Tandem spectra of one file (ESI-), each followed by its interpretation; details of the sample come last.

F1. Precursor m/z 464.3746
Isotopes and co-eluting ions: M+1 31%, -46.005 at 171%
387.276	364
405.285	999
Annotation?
Best ion formula, uncertain: C28H50NO4-. Another ion of the same compound would help confirm this. RT = 609 s

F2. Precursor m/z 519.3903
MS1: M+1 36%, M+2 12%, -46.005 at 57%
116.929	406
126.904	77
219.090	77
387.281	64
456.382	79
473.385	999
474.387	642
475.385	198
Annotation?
The ion is C28H55O8-. A better scan would help confirm this. Some main peaks are unassigned, so the spectrum may be mixed. RT = 609 s

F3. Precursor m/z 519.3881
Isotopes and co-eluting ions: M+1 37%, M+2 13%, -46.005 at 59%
116.928	120
473.385	999	C27H53O6- (loss of CH2O2)
474.389	358
What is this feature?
The ion is C28H55O8-. RT = 613 s

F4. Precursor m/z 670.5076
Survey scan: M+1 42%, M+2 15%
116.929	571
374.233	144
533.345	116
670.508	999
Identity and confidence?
Best ion formula, uncertain: C38H72NO6S-. A better scan would help confirm this. RT = 616 s

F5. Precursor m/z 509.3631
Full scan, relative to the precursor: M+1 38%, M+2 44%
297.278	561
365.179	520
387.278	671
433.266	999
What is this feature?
Best ion formula, uncertain: C27H54ClO6-. Another ion of the same compound would help confirm this. Some main peaks are unassigned, so the spectrum may be mixed. RT = 616 s

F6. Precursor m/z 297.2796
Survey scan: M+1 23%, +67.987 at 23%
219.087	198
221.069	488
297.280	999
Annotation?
Best ion formula, uncertain: C19H37O2-. RT = 616 s

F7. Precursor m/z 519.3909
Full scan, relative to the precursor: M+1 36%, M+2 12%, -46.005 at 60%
126.904	90
473.383	999	C27H53O6- (loss of CH2O2)
474.386	510
What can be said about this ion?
Best ion formula, uncertain: C28H55O8-. RT = 617 s

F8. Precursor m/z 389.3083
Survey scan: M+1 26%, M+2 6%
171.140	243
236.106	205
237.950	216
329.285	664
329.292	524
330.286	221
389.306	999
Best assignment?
Best ion formula, uncertain: C25H41O3-. RT = 617 s

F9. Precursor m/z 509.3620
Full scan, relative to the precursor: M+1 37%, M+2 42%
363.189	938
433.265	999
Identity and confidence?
Best ion formula, uncertain: C27H54ClO6-. Another ion of the same compound would help confirm this. Some main peaks are unassigned, so the spectrum may be mixed. RT = 618 s

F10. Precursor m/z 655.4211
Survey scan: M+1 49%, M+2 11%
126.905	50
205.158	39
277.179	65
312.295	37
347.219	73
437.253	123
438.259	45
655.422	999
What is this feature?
Best ion formula, uncertain: C39H59O8-. A better scan would help confirm this. RT = 620 s

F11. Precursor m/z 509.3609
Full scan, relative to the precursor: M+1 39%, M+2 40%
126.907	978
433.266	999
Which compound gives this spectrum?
Best ion formula, uncertain: C27H54ClO6-. Another ion of the same compound would help confirm this. Some main peaks are unassigned, so the spectrum may be mixed. RT = 622 s

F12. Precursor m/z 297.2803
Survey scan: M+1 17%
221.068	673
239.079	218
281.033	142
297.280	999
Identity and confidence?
The ion is C19H37O2-. Some main peaks are unassigned, so the spectrum may be mixed. RT = 626 s

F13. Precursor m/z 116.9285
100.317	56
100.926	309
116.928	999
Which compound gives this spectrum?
Likely inorganic or metal-containing ion. A better scan would help confirm this. RT = 626 s

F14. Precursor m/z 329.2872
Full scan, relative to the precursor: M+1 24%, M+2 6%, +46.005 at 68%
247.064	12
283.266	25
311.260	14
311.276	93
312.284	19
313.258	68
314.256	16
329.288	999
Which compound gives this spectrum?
Best ion formula, uncertain: C20H41OS-. A better scan would help confirm this. RT = 630 s

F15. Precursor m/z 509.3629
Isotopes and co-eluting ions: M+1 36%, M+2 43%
181.043	999	C10H10ClO-
363.189	924
Best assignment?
Best ion formula, uncertain: C27H54ClO6-. Another ion of the same compound would help confirm this. RT = 630 s

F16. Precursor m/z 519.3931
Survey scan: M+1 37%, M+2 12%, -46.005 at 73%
473.384	999	C27H53O6- (loss of CH2O2)
474.389	283
475.383	128
Best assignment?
Best ion formula, uncertain: C28H55O8-. RT = 630 s

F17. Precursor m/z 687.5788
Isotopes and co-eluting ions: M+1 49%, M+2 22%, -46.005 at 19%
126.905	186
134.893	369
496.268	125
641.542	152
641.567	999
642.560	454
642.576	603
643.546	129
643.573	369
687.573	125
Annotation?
Likely inorganic or metal-containing ion. RT = 631 s

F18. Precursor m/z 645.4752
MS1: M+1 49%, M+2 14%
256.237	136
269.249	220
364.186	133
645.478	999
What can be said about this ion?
Best ion formula, uncertain: C36H69O7S-. A better scan would help confirm this. RT = 631 s

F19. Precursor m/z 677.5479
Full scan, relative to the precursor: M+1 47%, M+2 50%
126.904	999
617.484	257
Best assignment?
Likely inorganic or metal-containing ion. A better scan would help confirm this. RT = 631 s

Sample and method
Organism: Asparagopsis taxiformis
MS platform: Bruker timsTOF
Study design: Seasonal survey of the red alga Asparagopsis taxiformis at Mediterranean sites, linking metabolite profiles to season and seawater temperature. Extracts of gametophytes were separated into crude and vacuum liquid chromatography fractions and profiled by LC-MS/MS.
This injection: material: gametophyte thalli; sample source: sample; season: no; temp: no; year: no
Study: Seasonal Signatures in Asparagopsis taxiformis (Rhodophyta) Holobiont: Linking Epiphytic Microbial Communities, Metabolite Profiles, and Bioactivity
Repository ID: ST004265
